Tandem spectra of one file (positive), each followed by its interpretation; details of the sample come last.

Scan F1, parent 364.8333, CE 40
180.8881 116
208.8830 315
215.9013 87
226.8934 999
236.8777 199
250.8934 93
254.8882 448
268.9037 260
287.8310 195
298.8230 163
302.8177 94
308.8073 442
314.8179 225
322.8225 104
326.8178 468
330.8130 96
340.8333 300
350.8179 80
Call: Reads as inorganic or metal-containing ion. Retention time: 12.8 min.

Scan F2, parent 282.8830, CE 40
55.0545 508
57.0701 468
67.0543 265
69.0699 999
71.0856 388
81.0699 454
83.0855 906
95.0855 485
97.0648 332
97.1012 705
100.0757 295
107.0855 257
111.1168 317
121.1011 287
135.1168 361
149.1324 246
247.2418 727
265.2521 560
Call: Small ions: 81.0699 C6H9+, 71.0856 C5H11+, 69.0699 C5H9+, 67.0543 C5H7+, 57.0701 C4H9+, 55.0545 C4H7+. The spectrum may be mixed. Retention time: 12.8 min.

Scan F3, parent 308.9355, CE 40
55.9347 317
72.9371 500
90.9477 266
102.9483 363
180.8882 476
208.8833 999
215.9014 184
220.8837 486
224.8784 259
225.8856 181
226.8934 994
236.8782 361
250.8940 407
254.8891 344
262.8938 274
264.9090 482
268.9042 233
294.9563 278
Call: Reads as inorganic or metal-containing ion. Retention time: 12.8 min.

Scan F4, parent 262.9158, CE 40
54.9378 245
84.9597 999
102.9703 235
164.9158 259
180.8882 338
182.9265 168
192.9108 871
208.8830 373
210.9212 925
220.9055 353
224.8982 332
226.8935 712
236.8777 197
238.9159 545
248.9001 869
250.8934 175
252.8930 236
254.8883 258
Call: Reads as inorganic or metal-containing ion. The spectrum may be mixed. Retention time: 12.8 min.

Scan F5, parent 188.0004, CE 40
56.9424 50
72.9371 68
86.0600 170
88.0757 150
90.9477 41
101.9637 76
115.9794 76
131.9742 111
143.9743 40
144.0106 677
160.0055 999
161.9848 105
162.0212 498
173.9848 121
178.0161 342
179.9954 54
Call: Neutral losses: CO to 160.0055, CO2 to 144.0106. Retention time: 12.8 min.

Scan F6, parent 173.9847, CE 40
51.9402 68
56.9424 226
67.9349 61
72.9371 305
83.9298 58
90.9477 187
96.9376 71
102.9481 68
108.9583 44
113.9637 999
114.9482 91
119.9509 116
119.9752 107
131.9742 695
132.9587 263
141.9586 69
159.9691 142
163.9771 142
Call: Reads as inorganic or metal-containing ion. Retention time: 12.8 min.

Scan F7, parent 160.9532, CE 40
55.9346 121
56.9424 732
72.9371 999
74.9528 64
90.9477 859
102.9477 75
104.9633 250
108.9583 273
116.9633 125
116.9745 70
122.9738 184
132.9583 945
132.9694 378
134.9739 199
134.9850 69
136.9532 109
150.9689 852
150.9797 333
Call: Reads as inorganic or metal-containing ion. Retention time: 12.8 min.

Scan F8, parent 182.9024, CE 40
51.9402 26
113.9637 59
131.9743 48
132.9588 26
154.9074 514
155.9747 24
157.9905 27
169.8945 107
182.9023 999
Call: Reads as inorganic or metal-containing ion. Retention time: 12.8 min.

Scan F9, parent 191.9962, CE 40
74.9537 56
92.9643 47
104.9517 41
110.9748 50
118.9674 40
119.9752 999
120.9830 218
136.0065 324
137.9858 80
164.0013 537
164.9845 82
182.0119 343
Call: Ion formula probably C5H6NO5S+. Retention time: 12.8 min.
Peaks:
92.9643 CHO3S+ loss of C4H5NO2
110.9748 CH3O4S+ loss of C4H3NO
119.9752 C2H2NO3S+ loss of C3H4O2
136.0065 C3H6NO3S+ loss of C2O2
137.9858 C2H4NO4S+ loss of C3H2O
164.0013 C4H6NO4S+ loss of CO
164.9845 C4H5O5S+ loss of HCN

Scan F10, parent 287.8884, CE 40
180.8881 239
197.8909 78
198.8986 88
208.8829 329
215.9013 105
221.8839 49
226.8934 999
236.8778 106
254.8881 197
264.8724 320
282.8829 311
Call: Reads as inorganic or metal-containing ion. Retention time: 12.8 min.

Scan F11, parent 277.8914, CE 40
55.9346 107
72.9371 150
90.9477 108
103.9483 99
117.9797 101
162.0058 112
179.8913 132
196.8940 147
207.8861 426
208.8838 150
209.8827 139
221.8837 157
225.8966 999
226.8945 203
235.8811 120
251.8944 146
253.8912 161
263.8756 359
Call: Reads as inorganic or metal-containing ion. Retention time: 12.8 min.

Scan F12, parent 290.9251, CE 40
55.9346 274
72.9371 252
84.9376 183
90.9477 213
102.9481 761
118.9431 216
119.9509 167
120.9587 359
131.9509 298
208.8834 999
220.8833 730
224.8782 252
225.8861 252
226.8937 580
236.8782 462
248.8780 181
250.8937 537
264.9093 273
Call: Reads as inorganic or metal-containing ion. Retention time: 12.8 min.

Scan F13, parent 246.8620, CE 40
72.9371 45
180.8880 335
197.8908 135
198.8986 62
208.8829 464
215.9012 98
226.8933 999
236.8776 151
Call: Reads as inorganic or metal-containing ion. Retention time: 12.8 min.

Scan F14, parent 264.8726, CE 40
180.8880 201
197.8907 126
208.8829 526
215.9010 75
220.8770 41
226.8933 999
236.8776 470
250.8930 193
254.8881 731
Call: Reads as inorganic or metal-containing ion. Retention time: 12.8 min.

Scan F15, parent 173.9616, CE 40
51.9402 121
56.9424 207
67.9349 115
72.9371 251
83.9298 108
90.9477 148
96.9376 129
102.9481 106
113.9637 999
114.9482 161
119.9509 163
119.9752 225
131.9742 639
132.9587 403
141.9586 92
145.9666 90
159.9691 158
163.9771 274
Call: Reads as inorganic or metal-containing ion. The spectrum may be mixed. Retention time: 12.8 min.

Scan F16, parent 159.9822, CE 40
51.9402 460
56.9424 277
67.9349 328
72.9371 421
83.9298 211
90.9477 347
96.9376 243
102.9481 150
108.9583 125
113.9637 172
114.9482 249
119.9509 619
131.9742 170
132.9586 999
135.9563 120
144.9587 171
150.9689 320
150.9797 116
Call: Reads as inorganic or metal-containing ion. Retention time: 12.8 min.

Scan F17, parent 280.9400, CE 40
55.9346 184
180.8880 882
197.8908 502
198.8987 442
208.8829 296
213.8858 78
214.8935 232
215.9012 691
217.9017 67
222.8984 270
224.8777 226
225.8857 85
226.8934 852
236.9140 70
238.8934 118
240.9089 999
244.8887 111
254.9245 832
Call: Reads as inorganic or metal-containing ion. Retention time: 12.8 min.

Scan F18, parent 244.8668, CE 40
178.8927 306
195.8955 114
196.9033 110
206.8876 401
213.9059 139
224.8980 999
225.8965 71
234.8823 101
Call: Reads as inorganic or metal-containing ion. Retention time: 12.8 min.

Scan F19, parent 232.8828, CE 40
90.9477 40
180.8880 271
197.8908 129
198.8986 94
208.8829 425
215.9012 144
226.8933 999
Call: Reads as inorganic or metal-containing ion. Retention time: 12.8 min.

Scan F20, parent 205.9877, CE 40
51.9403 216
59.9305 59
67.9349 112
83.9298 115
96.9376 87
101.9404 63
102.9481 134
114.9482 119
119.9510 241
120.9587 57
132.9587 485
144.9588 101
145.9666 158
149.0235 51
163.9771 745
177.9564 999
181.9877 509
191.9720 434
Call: Reads as inorganic or metal-containing ion. Retention time: 12.8 min.

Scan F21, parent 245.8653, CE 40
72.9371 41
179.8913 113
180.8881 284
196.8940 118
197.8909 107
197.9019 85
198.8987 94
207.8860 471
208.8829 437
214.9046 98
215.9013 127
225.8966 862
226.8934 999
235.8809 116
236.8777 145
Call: Reads as inorganic or metal-containing ion. Retention time: 12.8 min.

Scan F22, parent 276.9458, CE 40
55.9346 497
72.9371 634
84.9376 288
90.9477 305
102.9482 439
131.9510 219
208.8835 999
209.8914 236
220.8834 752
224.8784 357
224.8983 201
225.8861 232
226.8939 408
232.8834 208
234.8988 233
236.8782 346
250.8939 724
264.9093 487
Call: Reads as inorganic or metal-containing ion. Retention time: 12.8 min.

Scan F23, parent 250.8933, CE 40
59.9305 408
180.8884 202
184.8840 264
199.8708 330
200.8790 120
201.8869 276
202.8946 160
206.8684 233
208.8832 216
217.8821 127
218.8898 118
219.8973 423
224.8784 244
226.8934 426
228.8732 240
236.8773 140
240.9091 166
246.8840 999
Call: Reads as inorganic or metal-containing ion. Retention time: 12.9 min.

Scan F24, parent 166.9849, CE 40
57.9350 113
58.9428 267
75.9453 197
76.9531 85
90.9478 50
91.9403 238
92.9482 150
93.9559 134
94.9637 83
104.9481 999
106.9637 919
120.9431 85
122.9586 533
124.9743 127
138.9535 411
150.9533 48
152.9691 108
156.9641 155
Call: Reads as inorganic or metal-containing ion. Retention time: 12.9 min.

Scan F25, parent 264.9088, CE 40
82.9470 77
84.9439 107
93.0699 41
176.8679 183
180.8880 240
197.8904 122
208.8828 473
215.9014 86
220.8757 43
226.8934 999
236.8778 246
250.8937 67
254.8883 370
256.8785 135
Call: Ion formula probably C4H4NaO6P2S+. The spectrum may be mixed. Retention time: 12.9 min.
Peaks:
180.8880 NaO4P2S+ loss of C4H4O2
208.8828 CNaO5P2S+ loss of C3H4O
226.8934 CH2NaO6P2S+ loss of C3H2
236.8778 C2NaO6P2S+ loss of C2H4
250.8937 C3H2NaO6P2S+ loss of CH2

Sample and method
Organism or sample type: Homo sapiens
MS platform: Thermo Q Exactive HF-X Orbitrap
Method: reversed phase C18, positive mode
Treatment: beta-glucan
Material: monocytes (cultured cells)
Sample metadata: chromatography: Reversed phase; ACQUITY UPLC BEH C18 (100 x 2.1mm,1.7um); sample source: Cultured cells
Dataset: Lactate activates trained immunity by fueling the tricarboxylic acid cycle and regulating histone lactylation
